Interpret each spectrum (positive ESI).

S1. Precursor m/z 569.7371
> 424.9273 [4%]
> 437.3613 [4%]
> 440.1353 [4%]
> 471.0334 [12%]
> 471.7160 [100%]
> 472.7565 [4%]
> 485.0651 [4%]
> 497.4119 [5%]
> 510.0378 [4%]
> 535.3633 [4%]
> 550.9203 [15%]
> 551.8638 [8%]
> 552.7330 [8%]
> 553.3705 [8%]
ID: Reads as inorganic or metal-containing ion. A better scan would help confirm this. Estimated probability 0.78. RT 0.7 min.

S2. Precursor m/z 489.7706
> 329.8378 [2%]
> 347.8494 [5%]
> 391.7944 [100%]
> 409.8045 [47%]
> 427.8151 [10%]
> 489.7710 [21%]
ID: Reads as inorganic or metal-containing ion. Estimated probability 0.80. RT 0.7 min.

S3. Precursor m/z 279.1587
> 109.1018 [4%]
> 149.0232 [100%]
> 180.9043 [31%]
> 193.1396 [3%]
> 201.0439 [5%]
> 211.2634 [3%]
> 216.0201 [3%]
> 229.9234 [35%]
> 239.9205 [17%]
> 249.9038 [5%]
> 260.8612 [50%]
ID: Ion formula C16H23O4+; adduct and structure open. A better scan would help confirm this. RT 0.9 min.

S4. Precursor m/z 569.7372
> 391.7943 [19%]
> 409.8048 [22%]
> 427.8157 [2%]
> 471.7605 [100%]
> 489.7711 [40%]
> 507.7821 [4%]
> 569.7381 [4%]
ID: Reads as inorganic or metal-containing ion. Estimated probability 0.80. RT 0.9 min.

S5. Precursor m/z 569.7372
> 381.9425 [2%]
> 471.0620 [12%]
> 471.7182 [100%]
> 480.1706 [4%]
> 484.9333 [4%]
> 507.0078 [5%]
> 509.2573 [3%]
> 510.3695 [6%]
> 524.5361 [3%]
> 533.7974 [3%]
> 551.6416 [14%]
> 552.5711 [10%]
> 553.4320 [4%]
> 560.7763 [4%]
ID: Reads as inorganic or metal-containing ion. A better scan would help confirm this. Estimated probability 0.78. RT 0.9 min.

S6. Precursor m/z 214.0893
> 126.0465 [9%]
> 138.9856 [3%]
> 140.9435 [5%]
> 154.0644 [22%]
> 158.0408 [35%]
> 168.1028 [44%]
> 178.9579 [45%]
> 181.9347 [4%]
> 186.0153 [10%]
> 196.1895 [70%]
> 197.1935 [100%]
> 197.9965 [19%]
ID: Ion formula probably C10H16NO2S+. A better scan would help confirm this. Much of the strong signal is not assigned to this ion. RT 0.9 min.

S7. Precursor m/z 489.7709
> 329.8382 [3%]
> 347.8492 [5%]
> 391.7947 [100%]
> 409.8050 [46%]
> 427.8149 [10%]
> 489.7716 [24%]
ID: Reads as inorganic or metal-containing ion. Estimated probability 0.80. RT 0.9 min.

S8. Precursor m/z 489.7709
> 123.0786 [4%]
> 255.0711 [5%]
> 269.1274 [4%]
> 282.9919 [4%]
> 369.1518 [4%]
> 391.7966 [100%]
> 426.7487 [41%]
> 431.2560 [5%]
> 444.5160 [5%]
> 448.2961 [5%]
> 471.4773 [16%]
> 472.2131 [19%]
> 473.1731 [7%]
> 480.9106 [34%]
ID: Reads as inorganic or metal-containing ion. A better scan would help confirm this. Estimated probability 0.78. RT 0.9 min.

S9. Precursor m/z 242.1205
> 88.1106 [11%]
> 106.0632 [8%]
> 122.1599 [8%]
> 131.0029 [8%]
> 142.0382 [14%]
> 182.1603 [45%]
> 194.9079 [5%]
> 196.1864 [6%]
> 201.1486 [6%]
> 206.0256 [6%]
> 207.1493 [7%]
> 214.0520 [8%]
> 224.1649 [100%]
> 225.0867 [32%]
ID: Ion formula probably C12H20NO2S+. A better scan would help confirm this. Much of the strong signal is not assigned to this ion. RT 1.0 min.

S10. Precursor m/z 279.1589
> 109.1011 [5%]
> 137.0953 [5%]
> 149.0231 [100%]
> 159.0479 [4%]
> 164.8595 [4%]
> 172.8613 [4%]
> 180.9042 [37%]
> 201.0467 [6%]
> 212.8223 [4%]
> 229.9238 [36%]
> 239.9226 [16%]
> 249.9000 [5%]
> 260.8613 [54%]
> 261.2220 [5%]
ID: [M+H]+ of C16H22O4; a weak lead is Dibutyl phthalate, CCCCOC(=O)c1ccccc1C(=O)OCCCC or something close to it. RT 1.0 min.

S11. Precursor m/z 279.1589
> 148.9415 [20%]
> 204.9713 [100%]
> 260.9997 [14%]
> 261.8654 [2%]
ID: Ion formula probably C16H23O4+. A better scan would help confirm this. Much of the strong signal is not assigned to this ion. RT 1.1 min.

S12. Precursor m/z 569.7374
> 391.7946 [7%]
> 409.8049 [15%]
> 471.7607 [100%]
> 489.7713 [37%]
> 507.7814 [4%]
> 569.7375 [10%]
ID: Reads as inorganic or metal-containing ion. Estimated probability 0.80. RT 1.1 min.

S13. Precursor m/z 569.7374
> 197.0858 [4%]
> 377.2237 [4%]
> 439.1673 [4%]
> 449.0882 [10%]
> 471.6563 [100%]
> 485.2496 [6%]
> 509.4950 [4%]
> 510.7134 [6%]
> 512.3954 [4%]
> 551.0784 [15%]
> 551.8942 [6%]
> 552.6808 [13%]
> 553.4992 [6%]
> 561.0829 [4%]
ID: Reads as inorganic or metal-containing ion. A better scan would help confirm this. Estimated probability 0.78. RT 1.1 min.

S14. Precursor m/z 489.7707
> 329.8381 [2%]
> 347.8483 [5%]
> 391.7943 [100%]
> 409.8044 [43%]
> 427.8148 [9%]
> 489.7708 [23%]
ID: Reads as inorganic or metal-containing ion. Estimated probability 0.80. RT 1.1 min.

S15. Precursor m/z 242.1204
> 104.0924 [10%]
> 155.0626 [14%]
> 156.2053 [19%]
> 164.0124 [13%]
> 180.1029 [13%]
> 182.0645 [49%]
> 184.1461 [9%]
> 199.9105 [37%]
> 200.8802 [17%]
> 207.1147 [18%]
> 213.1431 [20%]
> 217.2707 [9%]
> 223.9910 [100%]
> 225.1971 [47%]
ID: Ion formula probably C12H20NO2S+. A better scan would help confirm this. Much of the strong signal is not assigned to this ion. RT 1.2 min.

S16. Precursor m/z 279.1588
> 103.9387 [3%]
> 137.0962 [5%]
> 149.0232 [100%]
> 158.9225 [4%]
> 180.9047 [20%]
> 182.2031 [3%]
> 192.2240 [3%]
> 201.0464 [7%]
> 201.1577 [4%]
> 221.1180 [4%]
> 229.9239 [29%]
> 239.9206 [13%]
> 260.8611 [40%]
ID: Ion C16H23O4+, likely [M+H]+ of C16H22O4; structure open. RT 1.2 min.

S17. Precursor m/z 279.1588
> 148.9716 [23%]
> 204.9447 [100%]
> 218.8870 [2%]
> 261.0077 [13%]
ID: Ion formula probably C16H23O4+. A better scan would help confirm this. Much of the strong signal is not assigned to this ion. RT 1.3 min.

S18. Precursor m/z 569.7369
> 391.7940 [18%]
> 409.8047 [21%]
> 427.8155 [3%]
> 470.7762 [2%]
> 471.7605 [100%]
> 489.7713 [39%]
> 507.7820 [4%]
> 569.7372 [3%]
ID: Reads as inorganic or metal-containing ion. Estimated probability 0.80. RT 1.3 min.

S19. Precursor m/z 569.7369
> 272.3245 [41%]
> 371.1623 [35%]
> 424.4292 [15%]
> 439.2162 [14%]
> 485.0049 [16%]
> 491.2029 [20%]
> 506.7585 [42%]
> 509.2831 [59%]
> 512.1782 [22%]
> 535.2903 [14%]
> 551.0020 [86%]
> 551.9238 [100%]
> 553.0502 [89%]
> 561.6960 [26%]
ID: Reads as inorganic or metal-containing ion. A better scan would help confirm this. Estimated probability 0.78. RT 1.3 min.

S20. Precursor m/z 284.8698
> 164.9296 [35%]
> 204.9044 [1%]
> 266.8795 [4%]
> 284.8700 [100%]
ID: Reads as inorganic or metal-containing ion. Estimated probability 0.80. RT 1.3 min.

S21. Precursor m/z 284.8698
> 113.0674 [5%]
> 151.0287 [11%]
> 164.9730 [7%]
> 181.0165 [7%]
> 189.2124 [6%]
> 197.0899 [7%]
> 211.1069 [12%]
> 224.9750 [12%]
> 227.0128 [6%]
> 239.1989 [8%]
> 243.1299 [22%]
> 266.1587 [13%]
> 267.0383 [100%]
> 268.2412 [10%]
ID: Reads as inorganic or metal-containing ion. A better scan would help confirm this. Estimated probability 0.78. RT 1.3 min.

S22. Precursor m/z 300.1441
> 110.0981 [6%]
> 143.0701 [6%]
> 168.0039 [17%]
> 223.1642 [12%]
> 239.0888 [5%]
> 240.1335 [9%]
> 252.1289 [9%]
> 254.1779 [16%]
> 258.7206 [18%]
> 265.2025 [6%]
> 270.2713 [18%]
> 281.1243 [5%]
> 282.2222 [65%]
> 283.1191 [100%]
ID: Precursor loses NH3 to 283.1191. Low-mass fragments fit 143.0701 C7H11O3+. RT 1.4 min.

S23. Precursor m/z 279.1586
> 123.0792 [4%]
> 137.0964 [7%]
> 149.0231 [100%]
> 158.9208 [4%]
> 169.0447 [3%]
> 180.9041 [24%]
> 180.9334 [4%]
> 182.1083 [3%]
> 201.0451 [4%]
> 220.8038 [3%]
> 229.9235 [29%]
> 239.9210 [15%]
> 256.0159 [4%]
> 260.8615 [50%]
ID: Ion formula C16H23O4+; adduct and structure open. A better scan would help confirm this. RT 1.4 min.

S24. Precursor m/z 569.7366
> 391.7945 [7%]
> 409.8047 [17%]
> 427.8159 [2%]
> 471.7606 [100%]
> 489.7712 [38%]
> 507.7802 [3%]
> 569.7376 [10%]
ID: Reads as inorganic or metal-containing ion. Estimated probability 0.80. RT 1.5 min.

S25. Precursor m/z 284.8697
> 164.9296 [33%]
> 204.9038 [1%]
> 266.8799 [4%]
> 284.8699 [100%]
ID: Reads as inorganic or metal-containing ion. Estimated probability 0.80. RT 1.5 min.

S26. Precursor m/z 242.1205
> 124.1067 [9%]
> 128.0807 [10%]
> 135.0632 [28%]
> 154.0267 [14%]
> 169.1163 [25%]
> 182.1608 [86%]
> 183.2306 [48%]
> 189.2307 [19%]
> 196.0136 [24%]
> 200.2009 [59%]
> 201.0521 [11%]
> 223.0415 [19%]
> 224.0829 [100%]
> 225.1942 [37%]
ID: Ion formula probably C12H20NO2S+. A better scan would help confirm this. Much of the strong signal is not assigned to this ion. RT 1.6 min.

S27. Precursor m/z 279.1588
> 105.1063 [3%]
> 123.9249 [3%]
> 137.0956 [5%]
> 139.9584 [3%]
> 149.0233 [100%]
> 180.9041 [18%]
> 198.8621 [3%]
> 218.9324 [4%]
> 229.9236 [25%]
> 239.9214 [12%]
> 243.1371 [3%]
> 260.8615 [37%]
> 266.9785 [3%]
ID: Ion C16H23O4+, likely [M+H]+ of C16H22O4; structure open. Likely class: Benzene and substituted derivatives. Estimated probability 0.85. RT 1.6 min.
Fragment ions: m/z 149.0233 C8H5O3+; m/z 137.0956 C9H13O+
Ranked candidates for C16H22O4 [M+H]+: Dibutyl phthalate, CCCCOC(=O)c1ccccc1C(=O)OCCCC 0.30; MEHP, CCCCC(CC)COC(=O)c1ccccc1C(=O)O 0.11; Diisobutyl phthalate, CC(C)COC(=O)c1ccccc1C(=O)OCC(C)C 0.10; Octyl hydrogen phthalate, CCCCCCCCOC(=O)c1ccccc1C(=O)O 0.06; other 0.43

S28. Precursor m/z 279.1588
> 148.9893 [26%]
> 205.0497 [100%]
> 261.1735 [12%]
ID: Ion formula probably C16H23O4+. A better scan would help confirm this. Much of the strong signal is not assigned to this ion. RT 1.7 min.

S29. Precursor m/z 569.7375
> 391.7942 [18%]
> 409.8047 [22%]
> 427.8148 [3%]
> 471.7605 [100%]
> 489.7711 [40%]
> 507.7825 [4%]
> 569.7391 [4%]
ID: Reads as inorganic or metal-containing ion. Estimated probability 0.80. RT 1.7 min.

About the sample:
Instrument: LTQ Velos ETD
Run type: pooled QC
Method: LC-MS/MS lipidomics positive mode
Title: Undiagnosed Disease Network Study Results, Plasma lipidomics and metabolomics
